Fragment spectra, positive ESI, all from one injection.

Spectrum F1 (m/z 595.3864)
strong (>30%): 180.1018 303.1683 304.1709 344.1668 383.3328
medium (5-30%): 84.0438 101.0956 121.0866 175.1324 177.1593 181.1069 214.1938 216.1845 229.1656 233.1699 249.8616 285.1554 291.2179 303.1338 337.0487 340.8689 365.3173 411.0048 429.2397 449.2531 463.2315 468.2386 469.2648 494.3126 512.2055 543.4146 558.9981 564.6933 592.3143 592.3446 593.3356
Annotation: Ion formula probably C33H55O9+. A better scan would help confirm this. Some main peaks are unassigned, so the spectrum may be mixed. tR 4.8 min.

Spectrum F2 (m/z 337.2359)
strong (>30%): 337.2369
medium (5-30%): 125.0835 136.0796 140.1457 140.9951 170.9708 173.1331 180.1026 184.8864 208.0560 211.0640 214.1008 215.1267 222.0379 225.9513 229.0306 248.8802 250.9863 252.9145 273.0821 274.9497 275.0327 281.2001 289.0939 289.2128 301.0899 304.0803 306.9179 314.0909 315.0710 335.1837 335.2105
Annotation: Ion formula probably C20H33O4+. A better scan would help confirm this. tR 4.9 min.

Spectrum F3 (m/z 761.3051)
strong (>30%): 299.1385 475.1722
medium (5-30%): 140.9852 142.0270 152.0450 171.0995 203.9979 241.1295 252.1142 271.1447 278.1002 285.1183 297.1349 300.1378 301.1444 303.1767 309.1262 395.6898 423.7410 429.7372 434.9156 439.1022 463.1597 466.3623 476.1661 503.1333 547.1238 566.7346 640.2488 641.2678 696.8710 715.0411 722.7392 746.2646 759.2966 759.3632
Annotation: Ion formula probably C39H45N4O12+. Likely class: Tetrapyrroles and derivatives. Estimated probability 0.56. tR 4.9 min.
Assigned peaks: 641.2678: C33H41N2O11+; 640.2488: C32H38N3O11+; 547.1238: C29H23O11+; 476.1661: C22H26N3O9+; 303.1767: C22H23O+; 300.1378: C21H18NO+; 299.1385: C17H19N2O3+; 271.1447: C16H19N2O2+; 252.1142: C15H14N3O+; 203.9979: C2H6NO10+; 152.0450: C6H6N3O2+
Structure candidates for C39H44N4O12 [M+H]+, most likely first: Bilirubin glucuronide, C=CC1=C(C)C(=Cc2[nH]c(Cc3[nH]c(C=C4NC(=O)C(C)=C4C=C)c(C)c3CCC(=O)O)c(CCC(=O)OC3OC(C(=O)O)C(O)C(O)C3O)c2C)NC1=O, p=0.30; mono(glucosyluronic acid)bilirubin, C=CC1=C(C)C(=Cc2[nH]c(Cc3[nH]c(C=C4NC(=O)C(C)=C4C=C)c(C)c3CCC(=O)OC3OC(C(=O)O)C(O)C(O)C3O)c(CCC(=O)O)c2C)NC1=O, p=0.08; C=CC1=C(C)C(=Cc2[nH]c(Cc3[nH]c(C=C4NC(=O)C(C)=C4C=C)c(C)c3CCC(=O)O)c(CCC(=O)OC3C(O)OC(C(=O)O)C(O)C3O)c2C)NC1=O, p=0.03; C=CC1=C(C)C(=CC2=NC(Cc3[nH]c(C=C4NC(=O)C(C)=C4C=C)c(C)c3CCC(=O)OC3OC(C(=O)O)C(O)C(O)C3O)C(CCC(=O)O)=C2C)NC1=O, p=0.03; other, p=0.56

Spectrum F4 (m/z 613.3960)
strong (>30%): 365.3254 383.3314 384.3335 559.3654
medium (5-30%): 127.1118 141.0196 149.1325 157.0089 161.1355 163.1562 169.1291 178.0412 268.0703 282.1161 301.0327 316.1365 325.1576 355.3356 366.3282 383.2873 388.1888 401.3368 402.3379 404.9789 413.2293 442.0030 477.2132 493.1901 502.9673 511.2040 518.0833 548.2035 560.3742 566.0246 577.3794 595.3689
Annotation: C33H57O10+; most likely C33H56O10 as [M+H]+. No structure assigned. Likely class: Steroids and steroid derivatives. Estimated probability 0.75. tR 4.8 min.
Assigned peaks: 559.3654: C33H51O7+ (3 H2O lost); 383.3314: C27H43O+; 355.3356: C26H43+; 325.1576: C24H21O+; 149.1325: C11H17+; 141.0196: C6H5O4+; 127.1118: C8H15O+
Structure candidates for C33H56O10 [M+H]+, most likely first: cholestane-3,7,12,25-tetrol-3-glucuronide, CC(CCCC(C)(C)O)C1CCC2C3C(O)CC4CC(OC5OC(C(=O)O)C(O)C(O)C5O)CCC4(C)C3CC(O)C12C, p=0.39; CC(C)CC(CC(C)C1CCC2C3C(O)CC4CC(O)CCC4(C)C3CC(O)C12C)OC1OC(C(=O)O)C(O)C(O)C1O, p=0.04; other, p=0.57

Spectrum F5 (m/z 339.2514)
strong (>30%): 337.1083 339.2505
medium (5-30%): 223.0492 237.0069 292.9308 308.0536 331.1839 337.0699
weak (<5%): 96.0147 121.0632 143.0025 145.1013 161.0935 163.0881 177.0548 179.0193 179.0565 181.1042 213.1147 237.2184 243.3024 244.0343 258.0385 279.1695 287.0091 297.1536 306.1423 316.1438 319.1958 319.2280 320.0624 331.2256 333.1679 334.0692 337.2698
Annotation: Ion formula probably C18H36NaO4+. A better scan would help confirm this. tR 4.7 min.

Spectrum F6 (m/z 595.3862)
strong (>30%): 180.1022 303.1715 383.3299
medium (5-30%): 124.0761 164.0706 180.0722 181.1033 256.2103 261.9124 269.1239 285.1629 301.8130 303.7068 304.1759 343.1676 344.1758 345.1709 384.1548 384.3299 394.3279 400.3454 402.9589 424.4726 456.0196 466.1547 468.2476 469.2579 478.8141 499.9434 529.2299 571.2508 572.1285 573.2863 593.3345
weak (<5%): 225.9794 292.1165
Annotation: The ion is C33H55O9+. A better scan would help confirm this. Some main peaks are unassigned, so the spectrum may be mixed. tR 4.8 min.

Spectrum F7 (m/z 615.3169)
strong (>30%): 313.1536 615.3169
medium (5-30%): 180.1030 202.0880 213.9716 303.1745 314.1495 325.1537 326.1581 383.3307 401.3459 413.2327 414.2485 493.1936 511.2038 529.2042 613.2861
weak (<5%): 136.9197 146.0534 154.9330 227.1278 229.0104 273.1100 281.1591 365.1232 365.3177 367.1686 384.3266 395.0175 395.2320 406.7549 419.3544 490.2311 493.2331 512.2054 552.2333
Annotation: [M+Na]+ of C33H44N4O6; best candidate, uncertain: Urobilinogen, CCC1=C(C)C(Cc2[nH]c(Cc3[nH]c(CC4NC(=O)C(C)=C4CC)c(C)c3CCC(=O)O)c(CCC(=O)O)c2C)NC1=O. Estimated probability 0.58. tR 4.7 min.
Assigned peaks: 615.3169: C33H44N4NaO6+ (precursor); 529.2042: C27H30N4NaO6+ (C6H14 lost); 202.0880: C12H12NO2+; 180.1030: C10H14NO2+
Structure candidates for C33H44N4O6 [M+Na]+, most likely first: Urobilinogen, CCC1=C(C)C(Cc2[nH]c(Cc3[nH]c(CC4NC(=O)C(C)=C4CC)c(C)c3CCC(=O)O)c(CCC(=O)O)c2C)NC1=O, p=0.58; CCC1=C(C)C(Cc2[nH]c(Cc3[nH]c(CC4NC(=O)C(CC)=C4C)c(C)c3CCC(=O)O)c(CCC(=O)O)c2C)NC1=O, p=0.07; other, p=0.35

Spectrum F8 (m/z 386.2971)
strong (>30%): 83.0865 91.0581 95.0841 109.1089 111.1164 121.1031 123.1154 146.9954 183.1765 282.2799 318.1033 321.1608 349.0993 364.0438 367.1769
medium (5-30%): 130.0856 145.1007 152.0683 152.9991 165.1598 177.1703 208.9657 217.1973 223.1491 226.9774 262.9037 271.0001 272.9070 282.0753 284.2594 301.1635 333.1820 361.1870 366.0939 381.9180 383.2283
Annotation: By mass alone: 111.1164 C8H15+, 83.0865 C6H11+. tR 4.8 min.

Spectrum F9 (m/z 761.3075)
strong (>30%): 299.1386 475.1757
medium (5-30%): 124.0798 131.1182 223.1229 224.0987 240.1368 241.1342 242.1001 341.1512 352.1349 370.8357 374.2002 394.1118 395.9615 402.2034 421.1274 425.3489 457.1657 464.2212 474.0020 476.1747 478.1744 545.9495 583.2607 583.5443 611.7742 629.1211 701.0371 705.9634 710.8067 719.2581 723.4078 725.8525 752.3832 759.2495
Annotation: C39H45N4O12+; most likely C39H44N4O12 as [M+H]+. No structure assigned. A better scan would help confirm this. Estimated probability 0.76. tR 5.0 min.
Assigned peaks: 719.2581: C36H39N4O12+ (C3H6 lost); 476.1747: C20H30NO12+; 457.1657: C28H25O6+; 374.2002: C14H32NO10+; 299.1386: C17H19N2O3+; 241.1342: C15H17N2O+; 223.1229: C15H15N2+; 131.1182: C6H15N2O+
Structure candidates for C39H44N4O12 [M+H]+, most likely first: Bilirubin glucuronide, C=CC1=C(C)C(=Cc2[nH]c(Cc3[nH]c(C=C4NC(=O)C(C)=C4C=C)c(C)c3CCC(=O)O)c(CCC(=O)OC3OC(C(=O)O)C(O)C(O)C3O)c2C)NC1=O, p=0.15; mono(glucosyluronic acid)bilirubin, C=CC1=C(C)C(=Cc2[nH]c(Cc3[nH]c(C=C4NC(=O)C(C)=C4C=C)c(C)c3CCC(=O)OC3OC(C(=O)O)C(O)C(O)C3O)c(CCC(=O)O)c2C)NC1=O, p=0.09; C=CC1=C(C)C(=Cc2[nH]c(Cc3[nH]c(C=C4NC(=O)C(C)=C4C=C)c(C)c3CCC(=O)O)c(CCC(=O)OC3C(O)OC(C(=O)O)C(O)C3O)c2C)NC1=O, p=0.04; C=CC1=C(C)C(=CC2=NC(Cc3[nH]c(C=C4NC(=O)C(C)=C4C=C)c(C)c3CCC(=O)OC3OC(C(=O)O)C(O)C(O)C3O)C(CCC(=O)O)=C2C)NC1=O, p=0.03; other, p=0.69

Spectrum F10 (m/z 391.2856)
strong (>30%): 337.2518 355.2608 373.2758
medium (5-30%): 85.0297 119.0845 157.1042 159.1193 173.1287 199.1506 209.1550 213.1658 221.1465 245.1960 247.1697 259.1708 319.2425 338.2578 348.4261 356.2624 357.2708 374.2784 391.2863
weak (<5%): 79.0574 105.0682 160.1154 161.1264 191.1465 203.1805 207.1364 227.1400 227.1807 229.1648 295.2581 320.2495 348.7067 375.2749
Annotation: [M+H]+ of C24H38O4; a weak lead is 3a,7k-chenodeoxy-cholic-acid, CC(CCC(=O)O)C1CCC2C3C(=O)CC4CC(O)CCC4(C)C3CCC12C or something close to it. Likely class: Steroids and steroid derivatives. Estimated probability 0.65. tR 4.9 min.
Assigned peaks: 391.2863: C24H39O4+ (precursor); 373.2758: C24H37O3+ (H2O lost); 355.2608: C24H35O2+ (2 H2O lost); 337.2518: C24H33O+ (3 H2O lost); 319.2425: C24H31+ (H8O4 lost); 259.1708: C17H23O2+; 247.1697: C16H23O2+; 227.1807: C17H23+; 209.1550: C13H21O2+; 207.1364: C13H19O2+; 203.1805: C15H23+; 119.0845: C9H11+; 85.0297: C4H5O2+
Structure candidates, most likely first: 3a,7k-chenodeoxy-cholic-acid, CC(CCC(=O)O)C1CCC2C3C(=O)CC4CC(O)CCC4(C)C3CCC12C as [M+H]+, p=0.29; 3beta-Hydroxy-11-oxo-5beta-cholan-24-oic Acid, CC(CCC(=O)O)C1CCC2C3CCC4CC(O)CCC4(C)C3C(=O)CC12C as [M+H]+, p=0.09; CC(CCC(=O)O)C1CCC2C3CC(=O)C4CC(O)CCC4(C)C3CCC12C as [M+H]+, p=0.08; 6a,12a-Dihydroxylithocholic acid, CC(CCC(=O)O)C1CCC2C3CC(O)C4CC(O)CCC4(C)C3CC(O)C12C as [M+H-H2O]+, p=0.05; CC(CCC(=O)O)C1CCC2C3CCC4CCCCC4(C)C3C(=O)C(O)C12C as [M+H]+, p=0.03; other, p=0.46

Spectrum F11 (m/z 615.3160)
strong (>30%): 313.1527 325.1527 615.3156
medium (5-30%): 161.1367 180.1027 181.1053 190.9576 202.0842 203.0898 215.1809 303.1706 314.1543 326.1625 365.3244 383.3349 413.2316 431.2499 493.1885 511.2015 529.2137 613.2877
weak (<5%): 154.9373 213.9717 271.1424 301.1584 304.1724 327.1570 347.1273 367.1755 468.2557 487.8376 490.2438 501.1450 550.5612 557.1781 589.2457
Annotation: [M+Na]+ of C33H44N4O6; best candidate, uncertain: Urobilinogen, CCC1=C(C)C(Cc2[nH]c(Cc3[nH]c(CC4NC(=O)C(C)=C4CC)c(C)c3CCC(=O)O)c(CCC(=O)O)c2C)NC1=O. Estimated probability 0.62. tR 4.7 min.
Assigned peaks: 615.3156: C33H44N4NaO6+ (precursor); 468.2557: C31H34NO3+; 215.1809: C16H23+; 202.0842: C10H13NNaO2+; 180.1027: C10H14NO2+
Structure candidates for C33H44N4O6 [M+Na]+, most likely first: Urobilinogen, CCC1=C(C)C(Cc2[nH]c(Cc3[nH]c(CC4NC(=O)C(C)=C4CC)c(C)c3CCC(=O)O)c(CCC(=O)O)c2C)NC1=O, p=0.62; CCC1=C(C)C(Cc2[nH]c(Cc3[nH]c(CC4NC(=O)C(CC)=C4C)c(C)c3CCC(=O)O)c(CCC(=O)O)c2C)NC1=O, p=0.09; other, p=0.29

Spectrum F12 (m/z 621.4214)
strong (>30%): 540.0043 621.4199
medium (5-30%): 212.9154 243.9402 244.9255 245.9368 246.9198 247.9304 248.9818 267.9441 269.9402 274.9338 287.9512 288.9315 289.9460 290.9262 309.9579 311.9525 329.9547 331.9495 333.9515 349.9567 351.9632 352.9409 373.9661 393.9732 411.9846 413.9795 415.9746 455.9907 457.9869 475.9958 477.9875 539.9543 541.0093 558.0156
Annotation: Ion formula probably C30H62NaO11+. Another ion of the same compound would help confirm this. Some main peaks are unassigned, so the spectrum may be mixed. tR 4.9 min.

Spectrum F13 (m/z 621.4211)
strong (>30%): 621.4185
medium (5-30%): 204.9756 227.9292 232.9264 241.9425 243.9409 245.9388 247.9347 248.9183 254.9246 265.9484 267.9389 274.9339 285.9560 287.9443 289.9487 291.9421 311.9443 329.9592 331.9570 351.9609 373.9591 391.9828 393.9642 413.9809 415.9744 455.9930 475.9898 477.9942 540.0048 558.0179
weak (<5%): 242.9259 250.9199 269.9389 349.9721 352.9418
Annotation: The ion is C30H62NaO11+. Another ion of the same compound would help confirm this. Some main peaks are unassigned, so the spectrum may be mixed. tR 4.9 min.

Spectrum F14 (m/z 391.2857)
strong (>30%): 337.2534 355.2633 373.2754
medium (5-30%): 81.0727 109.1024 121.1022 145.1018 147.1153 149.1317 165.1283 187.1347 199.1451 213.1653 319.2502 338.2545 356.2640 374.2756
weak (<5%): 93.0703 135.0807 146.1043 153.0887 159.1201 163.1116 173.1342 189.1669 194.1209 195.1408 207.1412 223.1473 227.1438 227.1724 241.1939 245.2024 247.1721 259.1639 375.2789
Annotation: Likely cholic acid, CC(CCC(=O)O)C1CCC2C3C(O)CC4CC(O)CCC4(C)C3CC(O)C12C or a close isomer (C24H40O5, [M+H-H2O]+). Likely class: Steroids and steroid derivatives. Estimated probability 0.73. tR 4.9 min.
Assigned peaks: 373.2754: C24H37O3+ (H2O lost); 355.2633: C24H35O2+ (2 H2O lost); 337.2534: C24H33O+ (3 H2O lost); 213.1653: C16H21+; 165.1283: C11H17O+; 149.1317: C11H17+; 145.1018: C11H13+; 121.1022: C9H13+; 109.1024: C8H13+
Structure candidates, most likely first: cholic acid, CC(CCC(=O)O)C1CCC2C3C(O)CC4CC(O)CCC4(C)C3CC(O)C12C as [M+H-H2O]+, p=0.35; CC(CCC(=O)O)C1CCC2C3CCC4CC(O)CCC4(C)C34OC4CC12C as [M+H]+, p=0.04; 3beta-Hydroxy-11-oxo-5beta-cholan-24-oic Acid, CC(CCC(=O)O)C1CCC2C3CCC4CC(O)CCC4(C)C3C(=O)CC12C as [M+H]+, p=0.04; CC(CCC(=O)O)C1CCC2C3C(O)CC4CC(O)CCC4(C)C3C(O)CC12C as [M+H-H2O]+, p=0.04; 3alpha,12alpha,15alpha-Trihydroxy-5beta-cholan-24-oic Acid, CC(CCC(=O)O)C1CC(O)C2C3CCC4CC(O)CCC4(C)C3CC(O)C12C as [M+H-H2O]+, p=0.04; other, p=0.49

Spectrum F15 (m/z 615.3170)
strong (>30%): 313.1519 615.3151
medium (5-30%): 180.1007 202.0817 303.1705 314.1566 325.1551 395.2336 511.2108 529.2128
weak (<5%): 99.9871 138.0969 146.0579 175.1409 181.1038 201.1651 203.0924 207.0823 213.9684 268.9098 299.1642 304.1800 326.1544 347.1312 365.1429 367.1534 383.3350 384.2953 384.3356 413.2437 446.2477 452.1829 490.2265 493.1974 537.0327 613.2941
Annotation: [M+Na]+ of C33H44N4O6; best candidate, uncertain: Urobilinogen, CCC1=C(C)C(Cc2[nH]c(Cc3[nH]c(CC4NC(=O)C(C)=C4CC)c(C)c3CCC(=O)O)c(CCC(=O)O)c2C)NC1=O. Likely class: Tetrapyrroles and derivatives. Estimated probability 0.63. tR 4.7 min.
Assigned peaks: 615.3151: C33H44N4NaO6+ (precursor); 511.2108: C30H32NaO6+; 490.2265: C29H32NO6+; 347.1312: C14H20N4NaO5+; 326.1544: C23H20NO+; 202.0817: C7H12N3O4+; 201.1651: C15H21+; 146.0579: C7H9NNaO+
Structure candidates for C33H44N4O6 [M+Na]+, most likely first: Urobilinogen, CCC1=C(C)C(Cc2[nH]c(Cc3[nH]c(CC4NC(=O)C(C)=C4CC)c(C)c3CCC(=O)O)c(CCC(=O)O)c2C)NC1=O, p=0.63; CCC1=C(C)C(Cc2[nH]c(Cc3[nH]c(CC4NC(=O)C(CC)=C4C)c(C)c3CCC(=O)O)c(CCC(=O)O)c2C)NC1=O, p=0.09; other, p=0.28

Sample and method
Organism: Homo sapiens
Instrument: impact
Sample: method: C18 reverse phase, ESI positive, Maxis Impact HD; material: feces; clinical group: healthy; time: day 24; extract: ethanol-water (9:1)
Title: Malawi Legume Study
